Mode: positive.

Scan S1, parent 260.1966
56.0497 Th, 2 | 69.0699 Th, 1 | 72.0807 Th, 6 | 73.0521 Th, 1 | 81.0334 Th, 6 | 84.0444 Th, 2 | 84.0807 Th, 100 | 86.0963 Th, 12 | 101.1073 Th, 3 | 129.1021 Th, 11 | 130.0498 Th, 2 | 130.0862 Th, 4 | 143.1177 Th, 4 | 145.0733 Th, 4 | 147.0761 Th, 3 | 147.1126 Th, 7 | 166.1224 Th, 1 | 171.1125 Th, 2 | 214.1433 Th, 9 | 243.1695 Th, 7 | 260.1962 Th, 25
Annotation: [M+H]+ of C12H25N3O3; a weak lead is H-Lys-Leu-OH, CC(C)CC(NC(=O)C(N)CCCCN)C(=O)O or something close to it. Likely class: Carboxylic acids and derivatives. (p = 0.56). tR 1.1 min.
Annotated peaks: 72.0807 C4H10N+ | 81.0334 C5H5O+ | 84.0807 C5H10N+ | 86.0963 C5H12N+ | 129.1021 C6H13N2O+ | 147.1126 C6H15N2O2+ | 214.1433 C11H20NO3+ (loss of CH6N2) | 243.1695 C12H23N2O3+ (loss of NH3) | 260.1962 precursor
Chance of each structure for C12H25N3O3 [M+H]+: H-Lys-Leu-OH, CC(C)CC(NC(=O)C(N)CCCCN)C(=O)O, p=0.56 | Lysyl-Isoleucine, CCC(C)C(NC(=O)C(N)CCCCN)C(=O)O, p=0.04 | something else, p=0.40

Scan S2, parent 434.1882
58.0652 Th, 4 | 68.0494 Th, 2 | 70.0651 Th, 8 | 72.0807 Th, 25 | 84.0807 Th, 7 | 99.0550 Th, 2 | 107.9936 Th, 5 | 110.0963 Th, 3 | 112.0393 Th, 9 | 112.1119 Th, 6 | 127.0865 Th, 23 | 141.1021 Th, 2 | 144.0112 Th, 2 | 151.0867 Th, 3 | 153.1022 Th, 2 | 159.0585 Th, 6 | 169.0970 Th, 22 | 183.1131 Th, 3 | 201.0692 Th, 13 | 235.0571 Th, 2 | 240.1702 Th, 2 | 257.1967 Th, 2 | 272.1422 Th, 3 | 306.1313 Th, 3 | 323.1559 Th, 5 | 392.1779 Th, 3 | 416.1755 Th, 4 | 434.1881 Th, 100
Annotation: C17H32N5O4S2+; most likely C17H31N5O4S2 as [M+H]+. No structure assigned. Likely class: Carboxylic acids and derivatives. (p = 0.85). tR 1.1 min.
Annotated peaks: 58.0652 C3H8N+ | 68.0494 C4H6N+ | 70.0651 C4H8N+ | 72.0807 C4H10N+ | 84.0807 C5H10N+ | 99.0550 C4H7N2O+ | 107.9936 C2H6NS2+ | 110.0963 C7H12N+ | 112.0393 C5H6NO2+ | 112.1119 C7H14N+ | 127.0865 C6H11N2O+ | 141.1021 C7H13N2O+ | 144.0112 C5H6NO2S+ | 151.0867 C8H11N2O+ | 153.1022 C8H13N2O+ | 159.0585 C6H11N2OS+ | 169.0970 C8H13N2O2+ | 183.1131 C9H15N2O2+ | 240.1702 C12H22N3O2+ | 257.1967 C12H25N4O2+ | 272.1422 C12H22N3O2S+ | 323.1559 C12H27N4O2S2+ | 392.1779 C15H30N5O3S2+ (loss of C2H2O) | 434.1881 precursor

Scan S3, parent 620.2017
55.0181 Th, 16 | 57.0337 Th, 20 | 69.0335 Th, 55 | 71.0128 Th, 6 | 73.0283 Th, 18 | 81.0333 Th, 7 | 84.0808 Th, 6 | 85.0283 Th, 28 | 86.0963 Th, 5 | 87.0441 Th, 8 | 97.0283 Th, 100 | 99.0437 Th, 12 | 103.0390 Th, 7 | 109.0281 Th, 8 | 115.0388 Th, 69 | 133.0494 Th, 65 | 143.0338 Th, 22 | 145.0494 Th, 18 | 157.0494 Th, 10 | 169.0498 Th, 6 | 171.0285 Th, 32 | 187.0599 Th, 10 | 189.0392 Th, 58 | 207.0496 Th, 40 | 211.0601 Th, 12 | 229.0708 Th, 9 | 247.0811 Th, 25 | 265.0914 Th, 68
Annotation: C22H38NO19+; most likely C22H34O19 as [M+NH4]+. No structure assigned. Likely class: Organooxygen compounds. (p = 0.84). tR 1.1 min.
Annotated peaks: 55.0181 C3H3O+ | 57.0337 C3H5O+ | 69.0335 C4H5O+ | 71.0128 C3H3O2+ | 73.0283 C3H5O2+ | 81.0333 C5H5O+ | 85.0283 C4H5O2+ | 87.0441 C4H7O2+ | 97.0283 C5H5O2+ | 99.0437 C5H7O2+ | 103.0390 C4H7O3+ | 109.0281 C6H5O2+ | 115.0388 C5H7O3+ | 133.0494 C5H9O4+ | 143.0338 C6H7O4+ | 145.0494 C6H9O4+ | 157.0494 C7H9O4+ | 169.0498 C8H9O4+ | 171.0285 C7H7O5+ | 187.0599 C8H11O5+ | 189.0392 C7H9O6+ | 207.0496 C7H11O7+ | 211.0601 C10H11O5+ | 229.0708 C10H13O6+ | 247.0811 C10H15O7+ | 265.0914 C10H17O8+
Chance of each structure for C22H34O19 [M+NH4]+: Ribocitrin, O=C(O)CCC(CC(=O)O)(OC1OC(CO)C(OC2OC(CO)C(O)C2OC2OC(CO)C(O)C2O)C1O)C(=O)O, p=0.43 | O=C(O)CCC(CC(=O)O)(OC1OC(CO)C(OC2OC(CO)C(O)C2O)C1OC1OC(CO)C(O)C1O)C(=O)O, p=0.11 | something else, p=0.46

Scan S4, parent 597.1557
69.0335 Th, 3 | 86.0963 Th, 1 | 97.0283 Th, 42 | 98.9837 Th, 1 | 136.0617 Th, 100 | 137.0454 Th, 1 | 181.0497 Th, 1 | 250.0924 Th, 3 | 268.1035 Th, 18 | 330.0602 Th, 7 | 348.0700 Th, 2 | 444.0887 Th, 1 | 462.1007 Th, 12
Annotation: [M+H]+ of C20H25N10O10P; a weak lead is Nc1ncnc2c1ncn2C1OC(COP(=O)(O)OC2C(CO)OC(n3cnc4c(N)ncnc43)C2O)C(O)C1O or something close to it. Likely class: Purine nucleotides. (p = 0.52). tR 1.1 min.
Annotated peaks: 97.0283 C5H5O2+ | 136.0617 C5H6N5+
Chance of each structure for C20H25N10O10P [M+H]+: Nc1ncnc2c1ncn2C1OC(COP(=O)(O)OC2C(CO)OC(n3cnc4c(N)ncnc43)C2O)C(O)C1O, p=0.32 | Nc1ncnc2c1ncn2C1OC(COP(=O)(O)OC2C(O)C(CO)OC2n2cnc3c(N)ncnc32)C(O)C1O, p=0.10 | Nc1ncnc2c1ncn2C1OC(COP(=O)(O)OCC2OC(n3cnc4c(N)ncnc43)C(O)C2O)C(O)C1O, p=0.04 | COC1OC(n2cnc3c(N)ncnc32)C(O)C1OP(=O)(O)OCC1OC(n2cnc3c(N)ncnc32)C(O)C1O, p=0.04 | something else, p=0.50

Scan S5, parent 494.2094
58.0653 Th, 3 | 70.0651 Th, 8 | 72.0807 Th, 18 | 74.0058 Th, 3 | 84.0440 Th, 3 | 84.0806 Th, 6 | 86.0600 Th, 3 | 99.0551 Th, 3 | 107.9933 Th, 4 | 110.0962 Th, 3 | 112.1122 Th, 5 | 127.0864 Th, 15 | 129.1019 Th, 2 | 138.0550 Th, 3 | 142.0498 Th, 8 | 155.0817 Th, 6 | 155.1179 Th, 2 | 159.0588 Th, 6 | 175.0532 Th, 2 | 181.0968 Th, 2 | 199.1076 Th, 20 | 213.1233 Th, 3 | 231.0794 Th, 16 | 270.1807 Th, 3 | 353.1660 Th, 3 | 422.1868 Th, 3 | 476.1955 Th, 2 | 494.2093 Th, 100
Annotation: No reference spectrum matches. Tentative formulas, best first: C27H32N3O4S+ 0.43. Low-mass fragments fit 155.1179 C8H15N2O+, 155.0817 C7H11N2O2+, 142.0498 C6H8NO3+, 138.0550 C7H8NO2+, 129.1019 C6H13N2O+, 127.0864 C6H11N2O+, 112.1122 C7H14N+, 110.0962 C7H12N+, 99.0551 C4H7N2O+, 86.0600 C4H8NO+, 84.0806 C5H10N+, 84.0440 C4H6NO+, 72.0807 C4H10N+, 70.0651 C4H8N+, 58.0653 C3H8N+. tR 1.1 min.

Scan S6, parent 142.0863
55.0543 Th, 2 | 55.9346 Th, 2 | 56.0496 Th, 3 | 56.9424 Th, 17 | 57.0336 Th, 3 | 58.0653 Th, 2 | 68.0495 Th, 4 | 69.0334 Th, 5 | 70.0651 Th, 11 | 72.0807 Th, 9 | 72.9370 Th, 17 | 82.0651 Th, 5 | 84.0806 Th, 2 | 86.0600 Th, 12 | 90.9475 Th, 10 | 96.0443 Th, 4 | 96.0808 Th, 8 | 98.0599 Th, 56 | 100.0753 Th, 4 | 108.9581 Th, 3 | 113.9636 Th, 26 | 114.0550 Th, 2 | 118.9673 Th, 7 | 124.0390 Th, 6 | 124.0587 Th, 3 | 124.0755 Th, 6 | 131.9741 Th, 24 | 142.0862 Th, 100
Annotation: Ion formula C7H12NO2+; adduct and structure open. tR 1.1 min.

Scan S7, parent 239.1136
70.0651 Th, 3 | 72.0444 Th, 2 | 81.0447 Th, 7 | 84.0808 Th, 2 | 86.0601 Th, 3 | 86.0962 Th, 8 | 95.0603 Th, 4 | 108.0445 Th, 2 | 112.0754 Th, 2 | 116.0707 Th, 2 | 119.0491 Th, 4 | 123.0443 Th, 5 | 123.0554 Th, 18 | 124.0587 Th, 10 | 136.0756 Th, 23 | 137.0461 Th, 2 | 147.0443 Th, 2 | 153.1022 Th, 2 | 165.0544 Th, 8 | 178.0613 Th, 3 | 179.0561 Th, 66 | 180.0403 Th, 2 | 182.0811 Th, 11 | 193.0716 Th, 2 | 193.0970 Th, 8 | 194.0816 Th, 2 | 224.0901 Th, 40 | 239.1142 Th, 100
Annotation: C10H15N4O3+; most likely C10H14N4O3 as [M+H]+. No structure assigned. (p = 0.78). tR 1.1 min.
Annotated peaks: 70.0651 C4H8N+ | 81.0447 C4H5N2+ | 86.0601 C4H8NO+ | 86.0962 C5H12N+ | 95.0603 C5H7N2+ | 119.0491 C8H7O+ | 123.0443 C7H7O2+ | 123.0554 C6H7N2O+ | 136.0756 C8H10NO+ | 178.0613 C8H8N3O2+ (loss of C2H7NO) | 179.0561 C7H7N4O2+ (loss of C3H8O) | 182.0811 C9H12NO3+ (loss of CH3N3) | 224.0901 C9H12N4O3+• | 239.1142 precursor
Chance of each structure for C10H14N4O3 [M+H]+: CC1=Nc2c([nH]c(=O)[nH]c2=O)N(CCO)C1C, p=0.10 | something else, p=0.90

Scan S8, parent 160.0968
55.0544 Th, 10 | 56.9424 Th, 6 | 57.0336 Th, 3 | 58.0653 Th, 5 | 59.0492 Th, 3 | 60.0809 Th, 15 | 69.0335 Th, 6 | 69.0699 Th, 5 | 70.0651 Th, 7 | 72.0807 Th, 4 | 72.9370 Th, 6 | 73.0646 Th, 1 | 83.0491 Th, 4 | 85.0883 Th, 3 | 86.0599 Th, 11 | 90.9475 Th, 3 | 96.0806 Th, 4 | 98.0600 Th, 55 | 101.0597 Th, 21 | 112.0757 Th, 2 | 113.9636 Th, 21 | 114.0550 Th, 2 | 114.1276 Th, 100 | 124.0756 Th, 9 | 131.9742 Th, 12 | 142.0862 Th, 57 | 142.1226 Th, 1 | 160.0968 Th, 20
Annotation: C7H14NO3+; most likely C7H13NO3 as [M+H]+. No structure assigned. (p = 0.95). tR 1.2 min.
Annotated peaks: 55.0544 C4H7+ | 58.0653 C3H8N+ | 60.0809 C3H10N+ | 69.0335 C4H5O+ (loss of C3H9NO2) | 69.0699 C5H9+ (loss of C2H5NO3) | 70.0651 C4H8N+ (loss of C3H6O3) | 72.0807 C4H10N+ (loss of C3H4O3) | 83.0491 C5H7O+ (loss of C2H7NO2) | 86.0599 C4H8NO+ (loss of C3H6O2) | 96.0806 C6H10N+ (loss of CH2O2 + H2O) | 98.0600 C5H8NO+ (loss of C2H6O2) | 101.0597 C5H9O2+ (loss of C2H5NO) | 124.0756 C7H10NO+ (loss of 2 H2O) | 142.0862 C7H12NO2+ (loss of H2O) | 160.0968 precursor
Chance of each structure for C7H13NO3 [M+H]+: 1-(2,3-dihydroxypropyl)pyrrolidin-2-one, O=C1CCCN1CC(O)CO (in silico), p=0.12 | something else, p=0.88

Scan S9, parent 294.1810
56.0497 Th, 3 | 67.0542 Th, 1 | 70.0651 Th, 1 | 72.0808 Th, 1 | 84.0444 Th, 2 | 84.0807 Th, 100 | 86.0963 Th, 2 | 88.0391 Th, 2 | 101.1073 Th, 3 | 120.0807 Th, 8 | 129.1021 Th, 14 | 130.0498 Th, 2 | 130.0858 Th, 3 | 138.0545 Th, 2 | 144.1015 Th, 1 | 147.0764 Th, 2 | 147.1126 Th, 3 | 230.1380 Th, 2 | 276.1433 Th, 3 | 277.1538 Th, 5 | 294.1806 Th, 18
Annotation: [M+H]+ of C15H23N3O3; a weak lead is Lysylphenylalanine, NCCCCC(N)C(=O)NC(Cc1ccccc1)C(=O)O or something close to it. Likely class: Carboxylic acids and derivatives. (p = 0.58). tR 1.2 min.
Annotated peaks: 84.0807 C5H10N+ | 120.0807 C8H10N+ | 129.1021 C6H13N2O+ | 277.1538 C15H21N2O3+ (loss of NH3) | 294.1806 precursor
Chance of each structure for C15H23N3O3 [M+H]+: Lysylphenylalanine, NCCCCC(N)C(=O)NC(Cc1ccccc1)C(=O)O, p=0.58 | phenylalanyllysine, NCCCCC(NC(=O)C(N)Cc1ccccc1)C(=O)O, p=0.06 | something else, p=0.36

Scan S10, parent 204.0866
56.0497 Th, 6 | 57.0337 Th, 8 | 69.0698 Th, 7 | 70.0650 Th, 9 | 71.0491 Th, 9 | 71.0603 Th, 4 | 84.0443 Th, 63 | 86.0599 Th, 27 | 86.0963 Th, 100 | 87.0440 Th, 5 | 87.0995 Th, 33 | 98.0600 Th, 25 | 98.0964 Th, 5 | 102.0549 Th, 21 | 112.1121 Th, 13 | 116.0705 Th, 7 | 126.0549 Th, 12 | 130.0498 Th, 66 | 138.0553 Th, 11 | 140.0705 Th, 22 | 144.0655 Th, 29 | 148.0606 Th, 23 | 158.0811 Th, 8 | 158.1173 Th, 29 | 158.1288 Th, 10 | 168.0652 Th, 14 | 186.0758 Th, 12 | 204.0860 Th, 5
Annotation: [M+H]+ of C8H13NO5; a weak lead is 2-(propanoylamino)pentanedioic acid, CCC(=O)NC(CCC(=O)O)C(=O)O or something close to it. Likely class: Carboxylic acids and derivatives. (p = 0.57). tR 1.2 min.
Annotated peaks: 56.0497 C3H6N+ | 57.0337 C3H5O+ | 69.0698 C5H9+ | 70.0650 C4H8N+ | 71.0491 C4H7O+ | 84.0443 C4H6NO+ | 86.0599 C4H8NO+ | 86.0963 C5H12N+ | 87.0440 C4H7O2+ | 98.0600 C5H8NO+ | 98.0964 C6H12N+ | 102.0549 C4H8NO2+ | 116.0705 C5H10NO2+ (loss of C3H4O3) | 126.0549 C6H8NO2+ (loss of C2H6O3) | 130.0498 C5H8NO3+ (loss of C3H6O2) | 138.0553 C7H8NO2+ (loss of CH6O3) | 140.0705 C7H10NO2+ (loss of CH2O2 + H2O) | 144.0655 C6H10NO3+ (loss of C2H4O2) | 148.0606 C5H10NO4+ (loss of C3H4O) | 158.0811 C7H12NO3+ (loss of CH2O2) | 168.0652 C8H10NO3+ (loss of 2 H2O) | 186.0758 C8H12NO4+ (loss of H2O) | 204.0860 precursor
Chance of each structure for C8H13NO5 [M+H]+: 2-(propanoylamino)pentanedioic acid, CCC(=O)NC(CCC(=O)O)C(=O)O, p=0.41 | something else, p=0.59

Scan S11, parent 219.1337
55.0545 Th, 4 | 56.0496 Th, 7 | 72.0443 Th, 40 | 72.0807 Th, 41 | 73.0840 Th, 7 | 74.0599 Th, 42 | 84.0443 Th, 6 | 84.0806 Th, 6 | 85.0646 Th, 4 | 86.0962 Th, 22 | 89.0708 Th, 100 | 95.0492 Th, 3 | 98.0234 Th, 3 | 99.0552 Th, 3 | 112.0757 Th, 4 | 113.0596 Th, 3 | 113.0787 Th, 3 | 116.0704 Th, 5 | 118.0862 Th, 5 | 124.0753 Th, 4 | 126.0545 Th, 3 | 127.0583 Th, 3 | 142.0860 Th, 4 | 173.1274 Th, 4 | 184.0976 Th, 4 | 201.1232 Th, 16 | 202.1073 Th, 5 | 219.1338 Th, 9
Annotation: [M+H]+ of C9H18N2O4; best candidate, uncertain: Pantothenamide, CC(C)(CO)C(O)C(=O)NCCC(N)=O. Likely class: Carboxylic acids and derivatives. (p = 0.63). tR 1.2 min.
Annotated peaks: 56.0496 C3H6N+ | 72.0443 C3H6NO+ | 72.0807 C4H10N+ | 74.0599 C3H8NO+ | 84.0443 C4H6NO+ | 84.0806 C5H10N+ | 85.0646 C5H9O+ | 86.0962 C5H12N+ | 89.0708 C3H9N2O+ | 112.0757 C6H10NO+ | 116.0704 C5H10NO2+ | 118.0862 C5H12NO2+ | 173.1274 C8H17N2O2+ (loss of CH2O2) | 184.0976 C9H14NO3+ (loss of H2O + NH3) | 201.1232 C9H17N2O3+ (loss of H2O) | 202.1073 C9H16NO4+ (loss of NH3) | 219.1338 precursor
Chance of each structure for C9H18N2O4 [M+H]+: Pantothenamide, CC(C)(CO)C(O)C(=O)NCCC(N)=O, p=0.63 | something else, p=0.37

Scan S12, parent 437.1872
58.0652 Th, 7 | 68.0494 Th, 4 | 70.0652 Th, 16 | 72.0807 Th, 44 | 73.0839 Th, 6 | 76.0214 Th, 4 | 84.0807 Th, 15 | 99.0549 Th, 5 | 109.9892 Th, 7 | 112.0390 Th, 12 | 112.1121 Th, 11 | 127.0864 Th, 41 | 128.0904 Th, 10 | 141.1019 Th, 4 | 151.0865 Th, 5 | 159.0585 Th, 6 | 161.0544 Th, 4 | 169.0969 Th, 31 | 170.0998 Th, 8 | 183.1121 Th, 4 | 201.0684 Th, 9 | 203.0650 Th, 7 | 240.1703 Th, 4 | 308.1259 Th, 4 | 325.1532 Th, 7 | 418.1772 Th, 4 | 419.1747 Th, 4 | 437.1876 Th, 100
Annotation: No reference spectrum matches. Tentative formulas, best first: C18H34N2O6PS+ 0.20. Low-mass fragments fit 169.0969 C8H13N2O2+, 151.0865 C8H11N2O+, 141.1019 C7H13N2O+, 127.0864 C6H11N2O+, 112.1121 C7H14N+, 112.0390 C5H6NO2+, 99.0549 C4H7N2O+, 84.0807 C5H10N+, 72.0807 C4H10N+, 70.0652 C4H8N+, 68.0494 C4H6N+, 58.0652 C3H8N+. tR 1.2 min.

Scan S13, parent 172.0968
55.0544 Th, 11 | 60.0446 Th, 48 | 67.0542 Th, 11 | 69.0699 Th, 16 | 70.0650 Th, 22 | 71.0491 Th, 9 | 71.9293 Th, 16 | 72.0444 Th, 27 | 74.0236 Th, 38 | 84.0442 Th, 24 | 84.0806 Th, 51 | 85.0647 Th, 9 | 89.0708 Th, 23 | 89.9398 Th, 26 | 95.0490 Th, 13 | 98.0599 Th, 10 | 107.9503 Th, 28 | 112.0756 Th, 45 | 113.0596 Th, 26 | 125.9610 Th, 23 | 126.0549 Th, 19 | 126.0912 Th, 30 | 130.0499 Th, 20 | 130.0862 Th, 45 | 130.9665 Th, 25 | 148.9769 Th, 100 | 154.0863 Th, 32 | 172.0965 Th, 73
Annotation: Ion formula C8H14NO3+; adduct and structure open. (p = 0.97). tR 1.3 min.
Annotated peaks: 55.0544 C4H7+ | 60.0446 C2H6NO+ | 67.0542 C5H7+ | 69.0699 C5H9+ | 70.0650 C4H8N+ | 71.0491 C4H7O+ | 72.0444 C3H6NO+ | 74.0236 C2H4NO2+ (loss of C6H10O) | 84.0442 C4H6NO+ (loss of C4H8O2) | 84.0806 C5H10N+ (loss of C3H4O3) | 85.0647 C5H9O+ (loss of C3H5NO2) | 95.0490 C6H7O+ (loss of C2H7NO2) | 98.0599 C5H8NO+ (loss of C3H6O2) | 112.0756 C6H10NO+ (loss of C2H4O2) | 113.0596 C6H9O2+ (loss of C2H5NO) | 126.0549 C6H8NO2+ (loss of C2H6O) | 126.0912 C7H12NO+ (loss of CH2O2) | 130.0499 C5H8NO3+ (loss of C3H6) | 130.0862 C6H12NO2+ (loss of C2H2O) | 154.0863 C8H12NO2+ (loss of H2O) | 172.0965 precursor

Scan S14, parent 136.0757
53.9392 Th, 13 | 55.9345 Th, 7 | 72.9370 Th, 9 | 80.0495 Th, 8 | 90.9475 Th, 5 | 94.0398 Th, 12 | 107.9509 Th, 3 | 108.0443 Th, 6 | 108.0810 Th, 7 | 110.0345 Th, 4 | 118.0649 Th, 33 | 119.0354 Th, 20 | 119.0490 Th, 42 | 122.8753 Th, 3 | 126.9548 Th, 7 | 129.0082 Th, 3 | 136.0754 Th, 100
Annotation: Ion formula C8H10NO+; adduct and structure open. This scan alone may not settle the call. (p = 0.98). tR 1.3 min.
Annotated peaks: 80.0495 C5H6N+ (loss of C3H4O) | 108.0443 C6H6NO+ (loss of C2H4) | 108.0810 C7H10N+ (loss of CO) | 118.0649 C8H8N+ (loss of H2O) | 119.0490 C8H7O+ (loss of NH3) | 136.0754 precursor

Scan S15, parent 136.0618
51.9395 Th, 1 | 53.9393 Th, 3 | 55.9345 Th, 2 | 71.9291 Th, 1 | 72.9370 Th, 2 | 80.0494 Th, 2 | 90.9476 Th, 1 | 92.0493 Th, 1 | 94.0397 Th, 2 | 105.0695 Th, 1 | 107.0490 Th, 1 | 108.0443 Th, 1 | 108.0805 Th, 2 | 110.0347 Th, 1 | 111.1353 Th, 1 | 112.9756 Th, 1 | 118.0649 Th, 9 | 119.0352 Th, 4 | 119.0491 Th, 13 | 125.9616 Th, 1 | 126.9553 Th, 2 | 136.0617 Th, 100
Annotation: Ion formula C5H6N5+; adduct and structure open. tR 1.3 min.

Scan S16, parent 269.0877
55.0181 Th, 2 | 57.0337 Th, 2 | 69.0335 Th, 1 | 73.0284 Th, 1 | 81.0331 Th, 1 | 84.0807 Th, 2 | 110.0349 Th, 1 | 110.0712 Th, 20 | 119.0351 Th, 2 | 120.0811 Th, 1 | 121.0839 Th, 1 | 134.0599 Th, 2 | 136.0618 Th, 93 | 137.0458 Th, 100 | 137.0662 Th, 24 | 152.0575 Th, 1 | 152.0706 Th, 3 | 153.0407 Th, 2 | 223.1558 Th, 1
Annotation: [M+H]+ of C10H12N4O5, probably Inosine, O=c1nc[nH]c2c1ncn2C1OC(CO)C(O)C1O. Likely class: Purine nucleosides. (p = 0.81). tR 1.3 min.
Annotated peaks: 110.0712 C5H8N3+ | 137.0458 C5H5N4O+ from *n1cnc2c(=O)nc[nH]c21
Chance of each structure for C10H12N4O5 [M+H]+: Inosine, O=c1nc[nH]c2c1ncn2C1OC(CO)C(O)C1O, p=0.81 | Allopurinol riboside, OCC1OC(n2ncc3c(O)ncnc32)C(O)C1O, p=0.07 | something else, p=0.12

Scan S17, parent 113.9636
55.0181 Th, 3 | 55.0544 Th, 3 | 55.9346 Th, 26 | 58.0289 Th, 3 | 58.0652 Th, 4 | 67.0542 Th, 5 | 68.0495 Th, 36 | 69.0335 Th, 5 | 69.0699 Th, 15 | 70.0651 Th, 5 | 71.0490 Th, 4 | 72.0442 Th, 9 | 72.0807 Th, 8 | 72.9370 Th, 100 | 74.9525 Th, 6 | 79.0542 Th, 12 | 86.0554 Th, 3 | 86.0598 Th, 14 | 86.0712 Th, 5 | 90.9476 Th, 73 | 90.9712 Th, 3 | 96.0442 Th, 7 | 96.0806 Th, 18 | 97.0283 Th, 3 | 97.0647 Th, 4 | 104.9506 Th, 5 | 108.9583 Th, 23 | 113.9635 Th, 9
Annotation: Likely iron adduct ion: FeC2H4NO+. (p = 0.97). tR 1.4 min.

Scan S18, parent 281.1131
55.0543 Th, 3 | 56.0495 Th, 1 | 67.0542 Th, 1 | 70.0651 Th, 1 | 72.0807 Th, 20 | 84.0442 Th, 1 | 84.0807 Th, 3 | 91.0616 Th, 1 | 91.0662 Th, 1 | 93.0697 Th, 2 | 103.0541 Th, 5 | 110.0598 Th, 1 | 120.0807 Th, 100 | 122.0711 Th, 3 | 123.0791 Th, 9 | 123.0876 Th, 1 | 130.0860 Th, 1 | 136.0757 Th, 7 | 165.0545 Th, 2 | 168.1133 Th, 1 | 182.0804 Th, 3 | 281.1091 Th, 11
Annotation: [M+H]+ of C13H16N2O5; probably H-phe-asp-oh, NC(Cc1ccccc1)C(=O)NC(CC(=O)O)C(=O)O or a near isomer. Likely class: Carboxylic acids and derivatives. (p = 0.71). tR 1.4 min.
Annotated peaks: 72.0807 C4H10N+ | 103.0541 C8H7+ | 120.0807 C8H10N+ | 136.0757 C8H10NO+
Chance of each structure for C13H16N2O5 [M+H]+: H-phe-asp-oh, NC(Cc1ccccc1)C(=O)NC(CC(=O)O)C(=O)O, p=0.71 | something else, p=0.29

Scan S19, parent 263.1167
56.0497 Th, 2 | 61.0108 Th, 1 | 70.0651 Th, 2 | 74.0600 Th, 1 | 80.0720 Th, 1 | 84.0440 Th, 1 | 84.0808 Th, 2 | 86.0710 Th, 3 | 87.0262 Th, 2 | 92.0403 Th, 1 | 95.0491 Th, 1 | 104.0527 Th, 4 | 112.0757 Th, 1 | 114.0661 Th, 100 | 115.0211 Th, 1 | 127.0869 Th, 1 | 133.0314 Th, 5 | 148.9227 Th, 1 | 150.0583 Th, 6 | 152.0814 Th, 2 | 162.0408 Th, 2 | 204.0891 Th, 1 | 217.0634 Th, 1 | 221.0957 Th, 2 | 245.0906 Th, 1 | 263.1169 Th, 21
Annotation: [M+H]+ of C9H18N4O3S; a weak lead is CSCCC(NC(=O)CN(C)C(=N)N)C(=O)O or something close to it. Likely class: Carboxylic acids and derivatives. (p = 0.66). tR 1.4 min.
Annotated peaks: 114.0661 C4H8N3O+ | 133.0314 C5H9O2S+ | 150.0583 C5H12NO2S+ | 263.1169 precursor
Chance of each structure for C9H18N4O3S [M+H]+: CSCCC(NC(=O)CN(C)C(=N)N)C(=O)O, p=0.66 | something else, p=0.34

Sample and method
Source: Mus musculus
Acquired on: Q Exactive
Preparation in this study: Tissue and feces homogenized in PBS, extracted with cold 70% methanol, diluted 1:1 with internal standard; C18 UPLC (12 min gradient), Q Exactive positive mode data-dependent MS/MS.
Extract: 70% methanol
Genotype: heterozygous Baat knockout
Material: feces
Study: BAAT knockout mouse metabolome
Accession: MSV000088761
